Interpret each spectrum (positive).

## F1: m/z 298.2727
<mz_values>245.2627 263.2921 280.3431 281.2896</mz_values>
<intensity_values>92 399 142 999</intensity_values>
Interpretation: Ion formula probably C18H36NO2+. Some main peaks are unassigned, so the spectrum may be mixed. Retention 15.8 min.

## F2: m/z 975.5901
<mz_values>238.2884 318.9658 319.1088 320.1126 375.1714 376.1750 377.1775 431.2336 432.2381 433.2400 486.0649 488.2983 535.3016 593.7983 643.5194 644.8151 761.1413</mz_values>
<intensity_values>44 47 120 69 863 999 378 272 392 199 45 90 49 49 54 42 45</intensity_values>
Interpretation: Ion formula probably C58H87O8P2+. What was isolated is the M+2 isotope of that ion. Retention 16.0 min.

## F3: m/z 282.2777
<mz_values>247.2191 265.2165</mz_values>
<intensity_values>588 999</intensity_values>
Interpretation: The ion is C18H36NO+. A better scan would help confirm this. Some main peaks are unassigned, so the spectrum may be mixed. Retention 16.3 min.

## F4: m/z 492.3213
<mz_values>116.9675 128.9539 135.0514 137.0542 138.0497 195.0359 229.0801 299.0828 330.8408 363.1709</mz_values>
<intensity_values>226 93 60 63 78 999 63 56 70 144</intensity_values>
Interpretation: Ion formula probably C28H47NO4P+. Another ion of the same compound would help confirm this. Retention 16.3 min.

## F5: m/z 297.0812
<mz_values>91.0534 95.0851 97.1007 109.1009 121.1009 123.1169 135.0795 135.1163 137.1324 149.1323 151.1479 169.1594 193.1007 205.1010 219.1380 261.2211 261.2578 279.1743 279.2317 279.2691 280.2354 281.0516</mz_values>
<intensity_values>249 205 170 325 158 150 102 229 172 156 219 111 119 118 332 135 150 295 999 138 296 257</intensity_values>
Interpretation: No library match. No formula scored well. Low-mass fragments fit 95.0851 C7H11+. Retention 16.7 min.

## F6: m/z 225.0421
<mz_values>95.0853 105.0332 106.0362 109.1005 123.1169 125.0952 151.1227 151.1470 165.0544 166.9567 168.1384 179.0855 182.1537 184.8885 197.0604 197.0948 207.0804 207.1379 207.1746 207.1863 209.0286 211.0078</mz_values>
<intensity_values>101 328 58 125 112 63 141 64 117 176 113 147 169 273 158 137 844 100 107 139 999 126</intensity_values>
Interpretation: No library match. No formula scored well. Retention 16.7 min.

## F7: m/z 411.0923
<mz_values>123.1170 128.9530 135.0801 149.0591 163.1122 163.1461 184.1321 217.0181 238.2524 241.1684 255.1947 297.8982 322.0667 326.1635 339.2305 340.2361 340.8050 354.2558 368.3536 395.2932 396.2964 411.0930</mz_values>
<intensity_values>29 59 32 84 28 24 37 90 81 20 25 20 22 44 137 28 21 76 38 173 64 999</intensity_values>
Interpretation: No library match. No formula scored well. Low-mass fragments fit 163.1122 C11H15O+, 135.0801 C9H11O+, 123.1170 C9H15+. Retention 16.7 min.

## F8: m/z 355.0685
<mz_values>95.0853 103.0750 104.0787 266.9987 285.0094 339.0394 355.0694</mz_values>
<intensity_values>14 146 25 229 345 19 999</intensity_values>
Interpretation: Likely siloxane background ion. Retention 16.7 min.

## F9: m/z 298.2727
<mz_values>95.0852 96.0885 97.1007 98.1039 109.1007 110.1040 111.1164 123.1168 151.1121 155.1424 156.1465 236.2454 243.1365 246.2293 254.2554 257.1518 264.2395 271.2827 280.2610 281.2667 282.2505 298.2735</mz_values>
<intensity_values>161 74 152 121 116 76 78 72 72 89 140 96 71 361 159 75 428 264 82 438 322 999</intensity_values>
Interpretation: Ion formula probably C18H36NO2+. Some main peaks are unassigned, so the spectrum may be mixed. Retention 16.8 min.

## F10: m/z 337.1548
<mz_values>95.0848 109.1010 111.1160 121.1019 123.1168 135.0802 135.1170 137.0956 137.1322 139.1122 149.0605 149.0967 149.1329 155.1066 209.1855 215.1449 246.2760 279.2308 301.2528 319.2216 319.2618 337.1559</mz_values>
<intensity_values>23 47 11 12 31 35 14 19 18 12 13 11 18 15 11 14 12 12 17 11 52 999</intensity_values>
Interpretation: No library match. No formula scored well. Low-mass fragments fit 155.1066 C9H15O2+, 149.1329 C11H17+, 137.1322 C10H17+, 137.0956 C9H13O+, 135.1170 C10H15+, 135.0802 C9H11O+, 123.1168 C9H15+, 109.1010 C8H13+. Retention 17.1 min.

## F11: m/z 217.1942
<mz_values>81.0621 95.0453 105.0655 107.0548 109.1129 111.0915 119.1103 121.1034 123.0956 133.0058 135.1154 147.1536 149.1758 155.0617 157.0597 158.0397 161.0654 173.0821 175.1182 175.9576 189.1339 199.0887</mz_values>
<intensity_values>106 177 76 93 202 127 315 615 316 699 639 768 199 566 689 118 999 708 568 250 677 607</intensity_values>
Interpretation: The ion is C16H25+. A better scan would help confirm this. Some main peaks are unassigned, so the spectrum may be mixed. Retention 17.3 min.

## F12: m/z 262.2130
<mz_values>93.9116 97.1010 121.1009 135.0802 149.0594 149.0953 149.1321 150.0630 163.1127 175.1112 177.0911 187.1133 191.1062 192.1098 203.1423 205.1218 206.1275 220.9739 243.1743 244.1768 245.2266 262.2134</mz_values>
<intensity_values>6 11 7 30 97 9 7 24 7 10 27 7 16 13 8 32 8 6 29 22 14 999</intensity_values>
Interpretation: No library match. No formula scored well. Low-mass fragments fit 97.1010 C7H13+. Retention 17.5 min.

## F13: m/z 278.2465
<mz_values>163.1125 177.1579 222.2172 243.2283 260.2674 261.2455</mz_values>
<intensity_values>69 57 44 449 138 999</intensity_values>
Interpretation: Ion formula probably C18H32NO+. Retention 18.1 min.

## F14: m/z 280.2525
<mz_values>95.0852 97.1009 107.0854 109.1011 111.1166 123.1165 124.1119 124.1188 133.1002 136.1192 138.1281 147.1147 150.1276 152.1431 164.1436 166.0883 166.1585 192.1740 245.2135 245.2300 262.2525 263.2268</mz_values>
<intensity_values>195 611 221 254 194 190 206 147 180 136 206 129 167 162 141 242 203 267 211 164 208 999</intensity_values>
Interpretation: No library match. No formula scored well. Mass differences fit NH3 to 263.2268. Retention 18.4 min.

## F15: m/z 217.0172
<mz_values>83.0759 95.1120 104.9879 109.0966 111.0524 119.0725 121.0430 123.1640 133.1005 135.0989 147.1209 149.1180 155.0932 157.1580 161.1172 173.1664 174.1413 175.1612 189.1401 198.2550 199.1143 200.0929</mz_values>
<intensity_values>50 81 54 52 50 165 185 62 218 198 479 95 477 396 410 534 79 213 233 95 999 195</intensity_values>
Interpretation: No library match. No formula scored well. Retention 18.8 min.

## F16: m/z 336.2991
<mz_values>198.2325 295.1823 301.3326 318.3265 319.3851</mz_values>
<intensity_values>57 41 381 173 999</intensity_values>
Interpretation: Ion formula probably C20H38N3O+. A better scan would help confirm this. Some main peaks are unassigned, so the spectrum may be mixed. Retention 19.3 min.

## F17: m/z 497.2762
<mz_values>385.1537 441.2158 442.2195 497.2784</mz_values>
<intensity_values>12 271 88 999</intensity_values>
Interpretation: Tentatively bis(2,4-ditert-butylphenyl) hydrogen phosphate, CC(C)(C)c1ccc(OP(=O)(O)Oc2ccc(C(C)(C)C)cc2C(C)(C)C)c(C(C)(C)C)c1 (C28H43O4P, [M+Na]+). Likely class: Organic phosphoric acids and derivatives. Another ion of the same compound would help confirm this. Retention 19.5 min.

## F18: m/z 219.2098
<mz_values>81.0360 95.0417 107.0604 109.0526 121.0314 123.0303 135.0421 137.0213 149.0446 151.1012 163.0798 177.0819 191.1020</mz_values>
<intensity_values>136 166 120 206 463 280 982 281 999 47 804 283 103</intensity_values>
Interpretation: The ion is C16H27+. A better scan would help confirm this. Some main peaks are unassigned, so the spectrum may be mixed. Retention 19.7 min.

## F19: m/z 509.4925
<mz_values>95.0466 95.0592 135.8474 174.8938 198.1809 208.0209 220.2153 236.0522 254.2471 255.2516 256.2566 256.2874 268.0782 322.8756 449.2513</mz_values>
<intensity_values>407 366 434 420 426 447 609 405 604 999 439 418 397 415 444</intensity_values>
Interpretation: Ion formula probably C32H63N2O2+. What was isolated is the M+2 isotope of that ion. Retention 19.7 min.

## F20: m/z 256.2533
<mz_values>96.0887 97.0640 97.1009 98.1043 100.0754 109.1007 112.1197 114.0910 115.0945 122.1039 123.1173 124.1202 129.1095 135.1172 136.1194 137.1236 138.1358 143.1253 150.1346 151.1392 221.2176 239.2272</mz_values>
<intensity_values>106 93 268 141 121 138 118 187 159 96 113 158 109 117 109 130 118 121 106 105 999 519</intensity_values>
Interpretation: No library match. No formula scored well. Mass differences fit NH3 to 239.2272, H2O + NH3 to 221.2176. Retention 19.7 min.

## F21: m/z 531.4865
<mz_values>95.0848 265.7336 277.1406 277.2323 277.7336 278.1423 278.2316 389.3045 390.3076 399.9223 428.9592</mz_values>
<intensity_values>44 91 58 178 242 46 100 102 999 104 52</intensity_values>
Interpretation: Ion formula probably C34H63N2O2+. A better scan would help confirm this. Some main peaks are unassigned, so the spectrum may be mixed. Retention 19.7 min.

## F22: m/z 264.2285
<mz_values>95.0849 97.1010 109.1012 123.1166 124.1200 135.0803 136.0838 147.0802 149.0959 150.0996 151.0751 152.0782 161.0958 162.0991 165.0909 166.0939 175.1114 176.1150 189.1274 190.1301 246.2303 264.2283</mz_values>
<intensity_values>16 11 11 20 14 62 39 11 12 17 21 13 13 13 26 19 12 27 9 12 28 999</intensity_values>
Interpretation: Ion formula probably C15H31NNaO+. Another ion of the same compound would help confirm this. Retention 20.2 min.

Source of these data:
Source: Homo sapiens
Instrument: LTQ Orbitrap Velos
Study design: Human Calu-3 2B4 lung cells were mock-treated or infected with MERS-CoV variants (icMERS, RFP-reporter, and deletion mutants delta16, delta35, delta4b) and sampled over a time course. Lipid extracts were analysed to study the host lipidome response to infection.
Material: Calu-3 2B4 cells
Time: 18 hours
Method: lipidomics, positive mode
Treatment: icMERS-CoV infection
Title: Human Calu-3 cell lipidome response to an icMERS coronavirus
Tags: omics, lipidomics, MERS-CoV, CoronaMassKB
